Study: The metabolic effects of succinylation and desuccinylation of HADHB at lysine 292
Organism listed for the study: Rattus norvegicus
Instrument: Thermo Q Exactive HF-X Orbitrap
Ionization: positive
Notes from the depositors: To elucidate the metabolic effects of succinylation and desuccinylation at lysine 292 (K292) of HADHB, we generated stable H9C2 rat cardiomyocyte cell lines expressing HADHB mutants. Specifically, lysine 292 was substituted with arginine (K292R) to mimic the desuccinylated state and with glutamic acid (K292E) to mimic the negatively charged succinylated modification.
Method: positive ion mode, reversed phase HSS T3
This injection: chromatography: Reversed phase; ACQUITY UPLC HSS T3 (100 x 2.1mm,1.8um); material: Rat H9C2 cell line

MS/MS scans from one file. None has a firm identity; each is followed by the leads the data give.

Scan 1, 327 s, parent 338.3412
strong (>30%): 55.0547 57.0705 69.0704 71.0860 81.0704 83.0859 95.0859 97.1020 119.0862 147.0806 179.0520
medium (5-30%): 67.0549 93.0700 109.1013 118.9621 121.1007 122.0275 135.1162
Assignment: A weak lead: FA 22:1 amide, C22H43NO, [M+H]+.
Peak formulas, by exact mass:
  121.1007 C9H13+
  119.0862 C9H11+
  109.1013 C8H13+
  97.1020 C7H13+
  95.0859 C7H11+
  93.0700 C7H9+
  83.0859 C6H11+
  81.0704 C6H9+
  71.0860 C5H11+
  69.0704 C5H9+
  67.0549 C5H7+
  57.0705 C4H9+
  55.0547 C4H7+

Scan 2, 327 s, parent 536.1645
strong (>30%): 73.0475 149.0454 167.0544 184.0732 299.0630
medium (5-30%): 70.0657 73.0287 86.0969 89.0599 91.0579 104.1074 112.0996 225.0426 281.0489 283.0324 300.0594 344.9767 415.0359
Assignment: Low-mass fragments fit 149.0454 C5H9O5+, 104.1074 C5H14NO+, 89.0599 C4H9O2+, 86.0969 C5H12N+, 73.0287 C3H5O2+, 70.0657 C4H8N+.

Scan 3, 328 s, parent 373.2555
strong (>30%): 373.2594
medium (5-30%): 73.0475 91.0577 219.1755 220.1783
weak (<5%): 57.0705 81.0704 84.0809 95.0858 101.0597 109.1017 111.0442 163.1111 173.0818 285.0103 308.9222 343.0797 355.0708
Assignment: The ion is C18H38NaO6+. This ion alone may not settle the call.

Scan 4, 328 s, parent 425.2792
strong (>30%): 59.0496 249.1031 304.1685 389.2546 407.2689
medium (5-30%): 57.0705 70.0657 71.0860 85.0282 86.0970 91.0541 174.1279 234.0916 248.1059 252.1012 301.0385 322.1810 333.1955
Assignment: Ion C26H37N2O3+, likely [M+H]+ of C26H36N2O3; structure open.

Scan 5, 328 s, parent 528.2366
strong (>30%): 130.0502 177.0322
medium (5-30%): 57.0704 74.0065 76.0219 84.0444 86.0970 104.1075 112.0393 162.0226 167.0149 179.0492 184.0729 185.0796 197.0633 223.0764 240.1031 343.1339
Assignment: Ion C24H38N3O8S+, likely [M+H]+ of C24H37N3O8S; structure open. Likely class: Carboxylic acids and derivatives. This scan alone may not settle the call.
Peak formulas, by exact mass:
  343.1339 C15H23N2O5S+
  197.0633 C10H13O2S+
  185.0796 C7H11N3O3+•
  184.0729 C7H10N3O3+
  167.0149 C6H5N3OS+•
  162.0226 C5H8NO3S+
  130.0502 C5H8NO3+
  112.0393 C5H6NO2+
  104.1075 C5H14NO+
  86.0970 C5H12N+
  84.0444 C4H6NO+
  76.0219 C2H6NS+
  74.0065 C2H4NS+
  57.0704 C4H9+

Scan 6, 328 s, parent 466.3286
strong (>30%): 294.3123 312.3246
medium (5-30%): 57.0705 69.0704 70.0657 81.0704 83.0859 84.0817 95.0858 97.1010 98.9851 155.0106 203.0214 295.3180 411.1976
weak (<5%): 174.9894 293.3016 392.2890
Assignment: The ion is C23H49NO6P+.

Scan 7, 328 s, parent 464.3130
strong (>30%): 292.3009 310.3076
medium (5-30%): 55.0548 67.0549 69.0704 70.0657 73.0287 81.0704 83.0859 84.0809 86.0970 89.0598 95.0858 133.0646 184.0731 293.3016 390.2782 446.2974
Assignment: Probably LPE O-18:2, C23H46NO6P, as [M+H]+.
Peak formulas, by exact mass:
  390.2782 C20H41NO4P+ (C3H6O2 lost)
  292.3009 C20H38N+
  184.0731 C5H15NO4P+
  133.0646 C9H9O+
  95.0858 C7H11+
  86.0970 C5H12N+
  84.0809 C5H10N+
  83.0859 C6H11+
  81.0704 C6H9+
  73.0287 C3H5O2+
  70.0657 C4H8N+
  69.0704 C5H9+
  67.0549 C5H7+
  55.0548 C4H7+

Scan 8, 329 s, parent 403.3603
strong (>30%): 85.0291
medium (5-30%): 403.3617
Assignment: Candidate ion formulas, none certain: C24H51O2S+ (score 0.10, explains 81%). Low-mass fragments fit 85.0291 C4H5O2+.

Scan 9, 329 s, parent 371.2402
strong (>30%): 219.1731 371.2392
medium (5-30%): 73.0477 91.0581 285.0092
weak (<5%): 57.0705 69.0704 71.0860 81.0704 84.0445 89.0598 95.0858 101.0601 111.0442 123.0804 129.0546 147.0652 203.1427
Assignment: Low-mass fragments fit 111.0442 C6H7O2+, 101.0601 C5H9O2+, 95.0858 C7H11+, 89.0598 C4H9O2+, 84.0445 C4H6NO+, 81.0704 C6H9+, 71.0860 C5H11+, 57.0705 C4H9+.

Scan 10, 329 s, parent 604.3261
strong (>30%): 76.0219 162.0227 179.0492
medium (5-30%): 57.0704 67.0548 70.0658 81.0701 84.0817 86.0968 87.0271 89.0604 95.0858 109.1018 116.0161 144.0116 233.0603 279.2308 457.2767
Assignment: Ion C28H50N3O9S+, likely [M+H]+ of C28H49N3O9S; structure open. Likely class: Carboxylic acids and derivatives.
Peak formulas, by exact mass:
  457.2767 C26H39N3O2S+•
  279.2308 C16H29N3O+•
  162.0227 C5H8NO3S+
  144.0116 C5H6NO2S+
  116.0161 C4H6NOS+
  109.1018 C8H13+
  95.0858 C7H11+
  89.0604 C4H9O2+
  87.0271 C4H7S+
  86.0968 C5H12N+
  84.0817 C5H10N+
  81.0701 C6H9+
  76.0219 C2H6NS+
  70.0658 C4H8N+
  67.0548 C5H7+
  57.0704 C4H9+

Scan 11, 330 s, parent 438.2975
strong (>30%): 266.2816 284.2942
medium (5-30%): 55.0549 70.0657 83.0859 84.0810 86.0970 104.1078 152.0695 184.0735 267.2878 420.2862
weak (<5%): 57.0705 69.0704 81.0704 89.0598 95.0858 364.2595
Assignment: The ion is C21H45NO6P+.

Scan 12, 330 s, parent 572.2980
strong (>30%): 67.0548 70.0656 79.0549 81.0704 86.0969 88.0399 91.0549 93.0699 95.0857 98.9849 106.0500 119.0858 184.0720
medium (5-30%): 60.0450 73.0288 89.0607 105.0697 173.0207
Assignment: A weak lead: LPS 22:5, C28H46NO9P, [M+H]+.
Peak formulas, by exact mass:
  173.0207 C3H10O6P+
  119.0858 C9H11+
  106.0500 C3H8NO3+
  105.0697 C8H9+
  98.9849 H4O4P+
  95.0857 C7H11+
  93.0699 C7H9+
  91.0549 C7H7+
  89.0607 C4H9O2+
  88.0399 C3H6NO2+
  86.0969 C5H12N+
  81.0704 C6H9+
  79.0549 C6H7+
  73.0288 C3H5O2+
  70.0656 C4H8N+
  67.0548 C5H7+
  60.0450 C2H6NO+

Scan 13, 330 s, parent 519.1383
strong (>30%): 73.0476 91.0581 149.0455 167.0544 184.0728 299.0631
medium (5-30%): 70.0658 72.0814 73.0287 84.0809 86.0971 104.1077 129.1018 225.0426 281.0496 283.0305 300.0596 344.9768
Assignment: Low-mass fragments fit 104.1077 C5H14NO+, 86.0971 C5H12N+, 84.0809 C5H10N+, 73.0287 C3H5O2+, 72.0814 C4H10N+, 70.0658 C4H8N+.

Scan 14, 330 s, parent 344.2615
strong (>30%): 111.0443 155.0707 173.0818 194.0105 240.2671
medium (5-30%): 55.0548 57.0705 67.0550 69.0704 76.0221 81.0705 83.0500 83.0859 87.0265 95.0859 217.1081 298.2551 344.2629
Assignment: Ion C19H38NO2S+, likely [M+H]+ of C19H37NO2S; structure open. Likely class: Carboxylic acids and derivatives. This scan alone may not settle the call.
Structure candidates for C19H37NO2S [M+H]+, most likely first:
  CCCCCCCCCCCCCCCC1NC(C(=O)O)CS1 (in silico) 0.19
  not listed 0.81
Peak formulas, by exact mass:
  344.2629 C19H38NO2S+ precursor
  111.0443 C6H7O2+
  95.0859 C7H11+
  87.0265 C4H7S+
  83.0859 C6H11+
  83.0500 C5H7O+
  81.0705 C6H9+
  76.0221 C2H6NS+
  69.0704 C5H9+
  67.0550 C5H7+
  57.0705 C4H9+
  55.0548 C4H7+

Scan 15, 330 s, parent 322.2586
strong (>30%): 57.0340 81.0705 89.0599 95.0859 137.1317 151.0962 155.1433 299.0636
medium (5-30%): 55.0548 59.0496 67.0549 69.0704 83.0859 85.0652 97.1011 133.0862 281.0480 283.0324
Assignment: Low-mass fragments fit 133.0862 C6H13O3+, 97.1011 C7H13+, 95.0859 C7H11+, 89.0599 C4H9O2+, 85.0652 C5H9O+, 83.0859 C6H11+, 81.0705 C6H9+, 69.0704 C5H9+, 67.0549 C5H7+, 59.0496 C3H7O+, 57.0340 C3H5O+, 55.0548 C4H7+.

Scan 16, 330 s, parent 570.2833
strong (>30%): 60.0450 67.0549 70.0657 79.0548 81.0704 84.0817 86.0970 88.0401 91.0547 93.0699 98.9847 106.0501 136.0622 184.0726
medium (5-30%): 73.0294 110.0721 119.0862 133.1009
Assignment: A weak lead: LPS 22:6, C28H44NO9P, [M+H]+.
Peak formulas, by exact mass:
  133.1009 C10H13+
  119.0862 C9H11+
  106.0501 C3H8NO3+
  98.9847 H4O4P+
  93.0699 C7H9+
  91.0547 C7H7+
  88.0401 C3H6NO2+
  86.0970 C5H12N+
  84.0817 C5H10N+
  81.0704 C6H9+
  79.0548 C6H7+
  73.0294 C3H5O2+
  70.0657 C4H8N+
  67.0549 C5H7+
  60.0450 C2H6NO+

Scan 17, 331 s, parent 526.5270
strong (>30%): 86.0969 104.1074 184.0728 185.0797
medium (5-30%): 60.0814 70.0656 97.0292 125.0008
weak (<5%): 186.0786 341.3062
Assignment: Low-mass fragments fit 104.1074 C5H14NO+, 97.0292 C5H5O2+, 86.0969 C5H12N+, 70.0656 C4H8N+, 60.0814 C3H10N+.

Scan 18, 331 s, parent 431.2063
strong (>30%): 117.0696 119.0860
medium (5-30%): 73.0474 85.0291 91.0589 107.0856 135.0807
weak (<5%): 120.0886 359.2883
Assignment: Best ion formula, uncertain: C24H31O7+.
Peak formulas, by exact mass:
  135.0807 C9H11O+
  119.0860 C9H11+
  117.0696 C9H9+
  107.0856 C8H11+
  85.0291 C4H5O2+

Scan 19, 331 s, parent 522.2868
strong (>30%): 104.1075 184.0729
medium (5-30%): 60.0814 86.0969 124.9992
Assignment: Low-mass fragments fit 104.1075 C5H14NO+, 86.0969 C5H12N+, 60.0814 C3H10N+.

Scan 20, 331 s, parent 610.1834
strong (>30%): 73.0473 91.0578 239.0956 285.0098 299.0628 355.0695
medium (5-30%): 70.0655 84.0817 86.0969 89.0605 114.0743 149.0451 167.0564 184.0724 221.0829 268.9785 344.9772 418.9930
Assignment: Likely siloxane background ion.

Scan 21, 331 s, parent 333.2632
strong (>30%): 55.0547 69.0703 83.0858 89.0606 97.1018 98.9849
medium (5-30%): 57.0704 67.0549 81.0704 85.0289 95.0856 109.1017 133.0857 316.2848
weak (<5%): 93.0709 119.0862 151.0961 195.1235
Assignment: Ion C18H37O5+, likely [M+H]+ of C18H36O5; structure open.
Structure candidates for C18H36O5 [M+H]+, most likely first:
  C=CCCCCCCCCOCCOCCOCCOCCO (in silico) 0.10
  not listed 0.90
Peak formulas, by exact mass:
  195.1235 C8H19O5+
  119.0862 C9H11+
  109.1017 C8H13+
  97.1018 C7H13+
  95.0856 C7H11+
  93.0709 C7H9+
  85.0289 C4H5O2+
  83.0858 C6H11+
  81.0704 C6H9+
  69.0703 C5H9+
  67.0549 C5H7+
  57.0704 C4H9+
  55.0547 C4H7+

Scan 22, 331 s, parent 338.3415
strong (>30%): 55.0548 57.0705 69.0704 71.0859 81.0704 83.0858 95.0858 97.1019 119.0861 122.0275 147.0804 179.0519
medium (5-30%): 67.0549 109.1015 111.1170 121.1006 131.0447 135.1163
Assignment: A weak lead: FA 22:1 amide, C22H43NO, [M+H]+.
Peak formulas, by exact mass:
  119.0861 C9H11+
  111.1170 C8H15+
  109.1015 C8H13+
  97.1019 C7H13+
  95.0858 C7H11+
  83.0858 C6H11+
  81.0704 C6H9+
  71.0859 C5H11+
  69.0704 C5H9+
  67.0549 C5H7+
  57.0705 C4H9+
  55.0548 C4H7+

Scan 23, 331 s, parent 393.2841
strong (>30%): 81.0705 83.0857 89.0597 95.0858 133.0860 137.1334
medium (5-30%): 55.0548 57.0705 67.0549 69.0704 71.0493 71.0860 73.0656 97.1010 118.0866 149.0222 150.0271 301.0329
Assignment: Best ion formula, uncertain: C20H41O7+.
Peak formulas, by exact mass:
  137.1334 C10H17+
  133.0860 C6H13O3+
  97.1010 C7H13+
  95.0858 C7H11+
  89.0597 C4H9O2+
  83.0857 C6H11+
  81.0705 C6H9+
  73.0656 C4H9O+
  71.0860 C5H11+
  71.0493 C4H7O+
  69.0704 C5H9+
  67.0549 C5H7+
  57.0705 C4H9+
  55.0548 C4H7+

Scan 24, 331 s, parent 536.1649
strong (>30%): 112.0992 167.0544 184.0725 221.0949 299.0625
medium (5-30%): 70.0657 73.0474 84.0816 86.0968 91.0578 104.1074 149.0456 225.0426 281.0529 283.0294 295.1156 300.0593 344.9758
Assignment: Low-mass fragments fit 104.1074 C5H14NO+, 86.0968 C5H12N+, 84.0816 C5H10N+, 70.0657 C4H8N+.

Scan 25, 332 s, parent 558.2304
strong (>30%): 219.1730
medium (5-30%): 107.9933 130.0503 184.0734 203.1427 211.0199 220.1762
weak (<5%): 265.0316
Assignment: Best ion formula, uncertain: C25H40N3O7S2+. Likely class: Carboxylic acids and derivatives. This scan alone may not settle the call.
Peak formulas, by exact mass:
  219.1730 C13H21N3+•
  130.0503 C5H8NO3+
